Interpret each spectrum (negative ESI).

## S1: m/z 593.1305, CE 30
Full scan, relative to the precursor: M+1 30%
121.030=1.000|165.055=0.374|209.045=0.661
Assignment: Likely formula C30H26O13 ([M-H]-, ion C30H25O13-). This scan alone may not settle the call. Confidence 0.87. It comes off at 312 s.
Structure candidates for C30H26O13 [M-H]-, most likely first: O=C(O)c1ccc(C(=O)OCCOC(=O)c2ccc(C(=O)OCCOC(=O)c3ccc(C(=O)OCCO)cc3)cc2)cc1 (24%); none of these (76%)
Annotated peaks: 209.045 = C10H9O5-; 165.055 = C9H9O3-; 121.030 = C7H5O2-

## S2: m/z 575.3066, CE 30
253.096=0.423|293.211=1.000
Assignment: Tentatively the lipid MGMG 18:3;O (C27H46O10, [M+HCOO]-). Confidence 0.71. It comes off at 313 s.
Annotated peaks: 293.211 = C18H29O3-

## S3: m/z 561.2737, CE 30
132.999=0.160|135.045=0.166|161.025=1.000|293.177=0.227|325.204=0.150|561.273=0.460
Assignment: Tentative composition C30H41O10-. This scan alone may not settle the call. Confidence 0.78. It comes off at 315 s.
Annotated peaks: 561.273 = C30H41O10- precursor; 161.025 = C9H5O3-; 135.045 = C8H7O2-

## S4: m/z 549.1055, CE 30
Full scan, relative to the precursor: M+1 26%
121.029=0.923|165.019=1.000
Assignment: [M-H]- of C28H22O12; a weak lead is O=C(O)c1ccc(C(=O)OCCOC(=O)c2ccc(C(=O)OCCOC(=O)c3ccc(C(=O)O)cc3)cc2)cc1 or something close to it. Confidence 0.50. It comes off at 316 s.
Structure candidates for C28H22O12 [M-H]-, most likely first: O=C(O)c1ccc(C(=O)OCCOC(=O)c2ccc(C(=O)OCCOC(=O)c3ccc(C(=O)O)cc3)cc2)cc1 (38%); none of these (62%)
Annotated peaks: 165.019 = C8H5O4-; 121.029 = C7H5O2-

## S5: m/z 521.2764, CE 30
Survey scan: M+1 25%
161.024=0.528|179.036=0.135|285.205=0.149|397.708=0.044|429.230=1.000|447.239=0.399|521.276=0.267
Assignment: The ion is C28H41O9-. This scan alone may not settle the call. It comes off at 316 s.

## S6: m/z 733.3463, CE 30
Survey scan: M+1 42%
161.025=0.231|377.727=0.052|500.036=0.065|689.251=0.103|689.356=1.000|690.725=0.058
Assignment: Losses from the precursor: CO2 to 689.356. Formula candidates: C38H53O14- (59% of fragment height). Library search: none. It comes off at 317 s.

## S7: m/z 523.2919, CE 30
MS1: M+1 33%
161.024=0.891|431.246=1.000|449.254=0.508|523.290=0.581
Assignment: Tentative composition C28H43O9-. Another ion of the same compound would help confirm this. Confidence 0.62. It comes off at 318 s.
Annotated peaks: 523.290 = C28H43O9- precursor; 449.254 = C25H37O7- (loss of C3H6O2); 161.024 = C9H5O3-

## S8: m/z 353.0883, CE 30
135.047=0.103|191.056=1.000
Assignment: [M-H]- of C16H18O9, probably Chlorogenic Acid, O=C(C=Cc1ccc(O)c(O)c1)OC1CC(O)(C(=O)O)CC(O)C1O. Confidence 0.78. It comes off at 318 s.
Structure candidates for C16H18O9 [M-H]-, most likely first: Chlorogenic Acid, O=C(C=Cc1ccc(O)c(O)c1)OC1CC(O)(C(=O)O)CC(O)C1O (78%); Cryptochlorogenic acid, O=C(C=Cc1ccc(O)c(O)c1)OC1C(O)CC(O)(C(=O)O)CC1O (7%); 1-Caffeoylquinic acid, O=C(C=Cc1ccc(O)c(O)c1)OC1(C(=O)O)CC(O)C(O)C(O)C1 (4%); none of these (11%)
Annotated peaks: 191.056 = C7H11O6- quinate

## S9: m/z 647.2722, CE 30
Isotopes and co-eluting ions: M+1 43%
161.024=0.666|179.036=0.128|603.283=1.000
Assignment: Likely formula C33H44O13 ([M-H]-, ion C33H43O13-). Confidence 0.97. It comes off at 319 s.
Annotated peaks: 603.283 = C32H43O11- (loss of CO2); 179.036 = C9H7O4-; 161.024 = C9H5O3-

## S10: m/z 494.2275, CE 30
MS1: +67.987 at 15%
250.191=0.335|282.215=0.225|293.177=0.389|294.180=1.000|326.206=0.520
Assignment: Tentative composition C25H31F3N3O4-. This scan alone may not settle the call. Confidence 0.72. It comes off at 320 s.
Annotated peaks: 294.180 = C13H23F3N3O-; 293.177 = C17H25O4-

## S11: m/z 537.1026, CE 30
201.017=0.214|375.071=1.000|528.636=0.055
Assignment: [M+Na-2H]- of C25H24O12, probably 3,4-di-O-caffeoylquinic acid, O=C(C=Cc1ccc(O)c(O)c1)OC1CC(O)(C(=O)O)CC(O)C1OC(=O)C=Cc1ccc(O)c(O)c1. Class: Organooxygen compounds. Another ion of the same compound would help confirm this. Confidence 0.74. It comes off at 320 s.
Annotated peaks: 375.071 = C18H15O9-; 201.017 = C9H6NaO4-

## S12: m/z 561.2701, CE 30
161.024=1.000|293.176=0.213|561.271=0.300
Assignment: Tentative composition C30H41O10-. Confidence 0.80. It comes off at 321 s.
Annotated peaks: 561.271 = C30H41O10- precursor; 293.176 = C17H25O4-; 161.024 = C9H5O3-

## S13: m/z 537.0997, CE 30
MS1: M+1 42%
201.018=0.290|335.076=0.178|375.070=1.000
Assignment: [M+Na-2H]- of C25H24O12; best candidate, uncertain: 3,4-di-O-caffeoylquinic acid, O=C(C=Cc1ccc(O)c(O)c1)OC1CC(O)(C(=O)O)CC(O)C1OC(=O)C=Cc1ccc(O)c(O)c1. Another ion of the same compound would help confirm this. Confidence 0.60. It comes off at 321 s.

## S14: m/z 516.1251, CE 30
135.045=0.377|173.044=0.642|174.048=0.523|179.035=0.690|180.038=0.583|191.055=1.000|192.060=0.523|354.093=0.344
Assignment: [M-H]- of C25H24O12, probably 3,4-di-O-caffeoylquinic acid, O=C(C=Cc1ccc(O)c(O)c1)OC1CC(O)(C(=O)O)CC(O)C1OC(=O)C=Cc1ccc(O)c(O)c1. What was isolated is the M+1 isotope of that ion. Confidence 0.71. It comes off at 321 s.

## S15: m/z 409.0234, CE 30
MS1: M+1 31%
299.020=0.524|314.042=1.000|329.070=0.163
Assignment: Likely formula C17H14O10S ([M-H]-, ion C17H13O10S-). Class: Flavonoids. Confidence 0.99. It comes off at 322 s.
Annotated peaks: 314.042 = C16H10O7-•

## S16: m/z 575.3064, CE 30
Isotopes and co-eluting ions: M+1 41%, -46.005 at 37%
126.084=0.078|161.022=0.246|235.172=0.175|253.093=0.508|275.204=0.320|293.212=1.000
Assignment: Tentative composition C28H47O12-. This scan alone may not settle the call. Confidence 0.82. It comes off at 324 s.
Annotated peaks: 293.212 = C18H29O3-; 253.093 = C9H17O8-

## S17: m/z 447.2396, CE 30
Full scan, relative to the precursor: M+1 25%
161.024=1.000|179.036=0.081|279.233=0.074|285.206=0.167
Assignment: Likely formula C25H36O7 ([M-H]-, ion C25H35O7-). This scan alone may not settle the call. Confidence 0.92. It comes off at 325 s.
Annotated peaks: 285.206 = C16H29O4-; 279.233 = C18H31O2-; 161.024 = C9H5O3-

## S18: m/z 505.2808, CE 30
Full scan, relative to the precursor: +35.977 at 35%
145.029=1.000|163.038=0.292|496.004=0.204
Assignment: Likely formula C28H42O8 ([M-H]-, ion C28H41O8-). This scan alone may not settle the call. Confidence 0.93. It comes off at 325 s.
Annotated peaks: 145.029 = C9H5O2-

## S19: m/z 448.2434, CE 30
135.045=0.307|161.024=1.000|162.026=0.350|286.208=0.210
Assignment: Tentative composition C25H35O7-. What was isolated is the M+1 isotope of that ion. Confidence 0.88. It comes off at 326 s.

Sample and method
Species: Ipomoea batatas
Instrument: Shimadzu LCMS-9030
This injection: extract: 80% methanol; material: leaves; method: reversed-phase C18, negative mode, Shimadzu LCMS-9030 qTOF; strain: Bellevue; chromatography: Reversed phase; Shim pack Velox C18 (100 x 2.1 mm, 2.7 um)
Title: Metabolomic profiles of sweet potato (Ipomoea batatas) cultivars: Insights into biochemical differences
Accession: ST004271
